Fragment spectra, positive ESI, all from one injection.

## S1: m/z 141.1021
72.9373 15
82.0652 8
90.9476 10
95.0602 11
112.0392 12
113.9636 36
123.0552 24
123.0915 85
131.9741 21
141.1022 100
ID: Ion formula C7H13N2O+; adduct and structure open. It comes off at 21 s.

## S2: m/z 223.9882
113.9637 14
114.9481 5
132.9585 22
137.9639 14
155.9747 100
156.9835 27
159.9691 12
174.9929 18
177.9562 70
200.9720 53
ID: Reads as inorganic or metal-containing ion. It comes off at 5 s.

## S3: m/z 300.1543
60.0448 11 C2H6NO+
70.0654 100 C4H8N+
110.0712 4 C5H8N3+ loss of C8H14O5
116.0706 19 C5H10NO2+ loss of C8H12N2O3
129.1023 4
157.0972 84 C7H13N2O2+ loss of C6H9NO3
158.1007 3
185.0920 52 C8H13N2O3+ loss of C5H9NO2
213.1233 31 C10H17N2O3+ loss of C3H5NO2
300.1560 9 C13H22N3O5+ precursor
ID: Likely Ser-Pro-Pro, NC(CO)C(=O)N1CCCC1C(=O)N1CCCC1C(=O)O or a close isomer (C13H21N3O5, [M+H]+). It comes off at 27 s.
Chance of each structure for C13H21N3O5 [M+H]+: Ser-Pro-Pro, NC(CO)C(=O)N1CCCC1C(=O)N1CCCC1C(=O)O (76%); none of these (24%)

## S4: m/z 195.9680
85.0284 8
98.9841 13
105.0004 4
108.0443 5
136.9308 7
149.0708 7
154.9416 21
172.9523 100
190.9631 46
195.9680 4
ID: Reads as inorganic or metal-containing ion. A better scan would help confirm this. It comes off at 20 s.

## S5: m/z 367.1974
70.0653 69 C4H8N+
116.0705 8 C5H10NO2+
127.0864 100 C6H11N2O+
128.0901 3
155.0814 81 C7H11N2O2+
156.0851 3
213.1232 59 C10H17N2O3+ loss of C7H10N2O2
214.1267 3
252.1339 19 C12H18N3O3+ loss of C5H9NO2
367.1974 8 C17H27N4O5+ precursor
ID: [M+H]+ of C17H26N4O5; a weak lead is NCC(=O)N1CCCC1C(=O)N1CCCC1C(=O)N1CCCC1C(=O)O or something close to it. It comes off at 23 s.
Chance of each structure for C17H26N4O5 [M+H]+: NCC(=O)N1CCCC1C(=O)N1CCCC1C(=O)N1CCCC1C(=O)O (65%); none of these (35%)

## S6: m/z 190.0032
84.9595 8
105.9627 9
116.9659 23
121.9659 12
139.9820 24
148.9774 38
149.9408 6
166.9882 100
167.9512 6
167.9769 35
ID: Reads as inorganic or metal-containing ion. It comes off at 9 s.

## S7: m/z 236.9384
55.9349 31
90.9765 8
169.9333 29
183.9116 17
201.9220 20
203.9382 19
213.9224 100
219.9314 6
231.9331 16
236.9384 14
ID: Reads as inorganic or metal-containing ion. It comes off at 5 s.

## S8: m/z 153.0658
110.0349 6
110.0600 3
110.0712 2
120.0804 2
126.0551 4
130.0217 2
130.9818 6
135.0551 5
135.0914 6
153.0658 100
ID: Likely formula C7H8N2O2 ([M+H]+, ion C7H9N2O2+). It comes off at 25 s.

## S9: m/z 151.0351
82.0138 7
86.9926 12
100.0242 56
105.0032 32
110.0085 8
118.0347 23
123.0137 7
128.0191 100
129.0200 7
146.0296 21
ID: Probably not a sample metabolite as such: magnesium adduct ion, MgC5H7N2O2+. It comes off at 13 s.

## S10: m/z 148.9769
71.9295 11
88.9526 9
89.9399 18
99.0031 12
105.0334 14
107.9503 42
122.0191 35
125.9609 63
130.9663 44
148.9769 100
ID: Reads as inorganic or metal-containing ion. It comes off at 11 s.

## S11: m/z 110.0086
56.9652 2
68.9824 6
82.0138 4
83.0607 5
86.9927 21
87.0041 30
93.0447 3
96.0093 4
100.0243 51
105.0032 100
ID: Probably not a sample metabolite as such: magnesium adduct ion, MgC3H4NO2+. It comes off at 14 s.

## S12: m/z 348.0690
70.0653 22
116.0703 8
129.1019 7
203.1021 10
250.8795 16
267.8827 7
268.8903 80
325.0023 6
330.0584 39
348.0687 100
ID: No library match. No formula scored well. Mass differences fit H2O to 330.0584. By mass alone: 129.1019 C6H13N2O+, 116.0703 C5H10NO2+, 70.0653 C4H8N+. Often a marker: 70.0653 (proline immonium); isomers are possible. It comes off at 19 s.

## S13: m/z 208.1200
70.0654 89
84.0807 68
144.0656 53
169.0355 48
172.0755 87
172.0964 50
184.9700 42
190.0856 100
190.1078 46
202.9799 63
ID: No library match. No formula scored well. By mass alone: 84.0807 C5H10N+, 70.0654 C4H8N+. Often a marker: 84.0807 (lysine or pipecolate immonium), 70.0654 (proline immonium); isomers are possible. It comes off at 20 s.

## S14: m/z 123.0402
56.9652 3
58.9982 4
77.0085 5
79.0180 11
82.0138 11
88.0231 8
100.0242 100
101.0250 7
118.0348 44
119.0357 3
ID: Probably not a sample metabolite as such: magnesium adduct ion, MgC4H7N2O+. It comes off at 13 s.

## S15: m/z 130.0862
60.0560 26
72.0810 66 C4H10N+ loss of C2H2O2
83.0604 38
84.0444 100 C4H6NO+ loss of C2H6O
84.0808 80 C5H10N+ loss of CH2O2
102.0218 16
107.0007 18
112.1118 16
114.1026 23
130.0862 32 C6H12NO2+ precursor
ID: Tentatively Pipecolic acid, O=C(O)C1CCCCN1 (C6H11NO2, [M+H]+). A better scan would help confirm this. It comes off at 14 s.
Chance of each structure for C6H11NO2 [M+H]+: Pipecolic acid, O=C(O)C1CCCCN1 (59%); none of these (41%)

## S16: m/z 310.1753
70.0653 83 C4H8N+
75.0442 21 C3H7O2+
98.0599 20 C5H8NO+
116.0705 21 C5H10NO2+ loss of C10H14N2O2
126.0548 23 C6H8NO2+ loss of C9H16N2O2
136.0756 12 C8H10NO+ loss of C7H14N2O3
164.0917 14 C6H14NO4+ loss of C9H10N2
195.1126 15 C10H15N2O2+ loss of C5H9NO2
213.1232 100 C10H17N2O3+ loss of C5H7NO
310.1754 38 C15H24N3O4+ precursor
ID: Likely Pro-Pro-Pro, O=C(O)C1CCCN1C(=O)C1CCCN1C(=O)C1CCCN1 or a close isomer (C15H23N3O4, [M+H]+). It comes off at 24 s.
Chance of each structure for C15H23N3O4 [M+H]+: Pro-Pro-Pro, O=C(O)C1CCCN1C(=O)C1CCCN1C(=O)C1CCCN1 (74%); none of these (26%)

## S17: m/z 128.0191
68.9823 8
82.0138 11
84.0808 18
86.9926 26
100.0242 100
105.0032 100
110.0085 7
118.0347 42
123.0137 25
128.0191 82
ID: Probably not a sample metabolite as such: magnesium adduct ion, MgC3H6NO3+. It comes off at 13 s.

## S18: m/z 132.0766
70.0654 10
72.0810 3
86.0601 3
86.0964 26
87.0553 3
90.0549 100 C3H8NO2+ loss of CH2N2
114.0661 2
114.0912 5
116.0705 5
132.0766 58 C4H10N3O2+ precursor
ID: [M+H]+ of C4H9N3O2, probably Creatine, CN(CC(=O)O)C(=N)N. Likely class: Carboxylic acids and derivatives. It comes off at 17 s.
Chance of each structure for C4H9N3O2 [M+H]+: Creatine, CN(CC(=O)O)C(=N)N (89%); none of these (11%)

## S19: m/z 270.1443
70.0654 59 C4H8N+
110.0711 1
116.0705 4 C5H10NO2+ loss of C7H10N2O2
127.0865 100 C6H11N2O+ loss of C6H9NO3
128.0901 3
155.0814 51 C7H11N2O2+ loss of C5H9NO2
156.0853 1
213.1232 4
253.1177 2
270.1450 4 C12H20N3O4+ precursor
ID: Likely Gly-Pro-Pro, NCC(=O)N1CCCC1C(=O)N1CCCC1C(=O)O or a close isomer (C12H19N3O4, [M+H]+). It comes off at 23 s.
Chance of each structure for C12H19N3O4 [M+H]+: Gly-Pro-Pro, NCC(=O)N1CCCC1C(=O)N1CCCC1C(=O)O (81%); none of these (19%)

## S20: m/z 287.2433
70.0654 12 C4H8N+
84.0810 6 C5H10N+
100.0756 100 C5H10NO+ loss of C9H21N3O
116.0705 17 C5H10NO2+ loss of C9H21N3
171.1491 94 C9H19N2O+ loss of C5H12N2O
175.1185 7 C6H15N4O2+ loss of C8H16
252.0867 6
269.1123 10
270.0965 15
287.2435 25 C14H31N4O2+ precursor
ID: [M+H]+ of C14H30N4O2, probably N1,N12-Diacetylspermine, CC(=O)NCCCNCCCCNCCCNC(C)=O. It comes off at 19 s.
Chance of each structure for C14H30N4O2 [M+H]+: N1,N12-Diacetylspermine, CC(=O)NCCCNCCCCNCCCNC(C)=O (70%); none of these (30%)

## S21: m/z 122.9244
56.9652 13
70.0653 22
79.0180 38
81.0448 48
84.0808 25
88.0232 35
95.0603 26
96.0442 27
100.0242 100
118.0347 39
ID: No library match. No formula scored well. It comes off at 16 s.

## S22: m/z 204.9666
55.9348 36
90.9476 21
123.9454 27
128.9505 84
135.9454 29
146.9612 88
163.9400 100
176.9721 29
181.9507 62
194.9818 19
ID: Reads as inorganic or metal-containing ion. It comes off at 6 s.

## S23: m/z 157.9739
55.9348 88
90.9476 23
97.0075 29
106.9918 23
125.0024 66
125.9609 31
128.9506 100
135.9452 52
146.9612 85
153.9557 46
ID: Reads as inorganic or metal-containing ion. It comes off at 11 s.

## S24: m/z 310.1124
60.0448 29 C2H6NO+
112.0392 31 C5H6NO2+ loss of C6H14O7
121.0283 100 C7H5O2+ loss of C4H15NO7
130.0498 60 C5H8NO3+ loss of C6H12O6
136.0756 82 C8H10NO+ loss of C3H10O8
147.0762 59
167.0338 75 C8H7O4+ loss of C3H13NO5
179.0337 31 C9H7O4+ loss of C2H13NO5
197.0443 56 C9H9O5+ loss of C2H11NO4
274.0916 88 C11H16NO7+ loss of 2 H2O
ID: Tentatively N-acetylneuraminate, CC(=O)NC1C(O)CC(O)(C(=O)O)OC1C(O)C(O)CO (C11H19NO9, [M+H]+). It comes off at 20 s.
Chance of each structure for C11H19NO9 [M+H]+: N-acetylneuraminate, CC(=O)NC1C(O)CC(O)(C(=O)O)OC1C(O)C(O)CO (66%); Aceneuramic acid, CC(=O)NC(C(O)CC(=O)C(=O)O)C(O)C(O)C(O)CO (6%); none of these (28%)

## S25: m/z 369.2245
70.0653 57 C4H8N+
112.0868 30 C5H10N3+
116.0705 17 C5H10NO2+
148.9612 26
157.1084 23 C6H13N4O+
195.1123 12 C10H15N2O2+ loss of C6H14N4O2
213.1231 43 C10H17N2O3+ loss of C6H12N4O
254.1611 19 C11H20N5O2+ loss of C5H9NO2
352.1968 12 C16H26N5O4+ loss of NH3
369.2242 100 C16H29N6O4+ precursor
ID: Likely H-arg-pro-pro-oh sulfate salt, NC(N)=NCCCC(N)C(=O)N1CCCC1C(=O)N1CCCC1C(=O)O or a close isomer (C16H28N6O4, [M+H]+). It comes off at 18 s.
Chance of each structure for C16H28N6O4 [M+H]+: H-arg-pro-pro-oh sulfate salt, NC(N)=NCCCC(N)C(=O)N1CCCC1C(=O)N1CCCC1C(=O)O (74%); none of these (26%)

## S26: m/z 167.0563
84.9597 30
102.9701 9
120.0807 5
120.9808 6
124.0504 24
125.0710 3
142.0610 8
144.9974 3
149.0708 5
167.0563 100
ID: Likely formula C6H6N4O2 ([M+H]+, ion C6H7N4O2+). It comes off at 26 s.

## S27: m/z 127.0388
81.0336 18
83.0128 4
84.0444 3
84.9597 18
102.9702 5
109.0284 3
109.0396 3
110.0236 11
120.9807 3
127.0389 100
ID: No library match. No formula scored well. Mass differences fit H2O to 109.0284, CH2O2 to 81.0336. By mass alone: 109.0284 C6H5O2+, 83.0128 C4H3O2+, 81.0336 C5H5O+. It comes off at 23 s.

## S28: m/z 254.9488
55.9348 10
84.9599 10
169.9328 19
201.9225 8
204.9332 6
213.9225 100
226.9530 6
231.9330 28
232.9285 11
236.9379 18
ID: Reads as inorganic or metal-containing ion. It comes off at 5 s.

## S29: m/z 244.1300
70.0654 100 C4H8N+ loss of C6H10N2O4
83.0605 22 C4H7N2+ loss of C6H11NO4
84.0444 35 C4H6NO+ loss of C6H12N2O3
84.0808 25 C5H10N+ loss of C5H8N2O4
114.0912 31 C6H12NO+ loss of C4H6N2O3
116.0705 67 C5H10NO2+ loss of C5H8N2O2
137.0595 18 C8H9O2+ loss of C2H9N3O2
147.0761 29 C5H11N2O3+ loss of C5H7NO
226.1203 66
227.1031 65 C10H15N2O4+ loss of NH3
ID: [M+H]+ of C10H17N3O4; a weak lead is glutaminylproline, NC(=O)CCC(N)C(=O)N1CCCC1C(=O)O or something close to it. It comes off at 22 s.
Chance of each structure for C10H17N3O4 [M+H]+: glutaminylproline, NC(=O)CCC(N)C(=O)N1CCCC1C(=O)O (64%); none of these (36%)

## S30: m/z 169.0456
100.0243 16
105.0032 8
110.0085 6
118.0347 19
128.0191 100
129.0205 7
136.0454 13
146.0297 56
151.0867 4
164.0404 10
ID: Probably not a sample metabolite as such: magnesium adduct ion, MgC5H9N2O3+. It comes off at 14 s.

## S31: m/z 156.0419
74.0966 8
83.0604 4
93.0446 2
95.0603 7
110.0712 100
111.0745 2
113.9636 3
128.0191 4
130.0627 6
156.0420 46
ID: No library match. No formula scored well. It comes off at 14 s.

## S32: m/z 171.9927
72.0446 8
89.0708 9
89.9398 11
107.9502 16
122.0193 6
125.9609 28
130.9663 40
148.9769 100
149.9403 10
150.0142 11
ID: Reads as inorganic or metal-containing ion. It comes off at 5 s.

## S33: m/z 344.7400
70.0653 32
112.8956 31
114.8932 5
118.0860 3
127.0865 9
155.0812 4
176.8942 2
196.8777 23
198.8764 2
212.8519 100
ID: Reads as inorganic or metal-containing ion. It comes off at 16 s.

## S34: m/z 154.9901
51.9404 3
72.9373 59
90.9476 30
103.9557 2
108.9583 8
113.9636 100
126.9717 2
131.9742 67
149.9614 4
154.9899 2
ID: Reads as inorganic or metal-containing ion. It comes off at 8 s.

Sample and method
Species: Homo sapiens
Acquired on: Q Exactive
Preparation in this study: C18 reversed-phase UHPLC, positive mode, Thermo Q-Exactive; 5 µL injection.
Time: waking
Method: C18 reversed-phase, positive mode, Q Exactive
Dataset: SEED - - part 1 Jan 2018
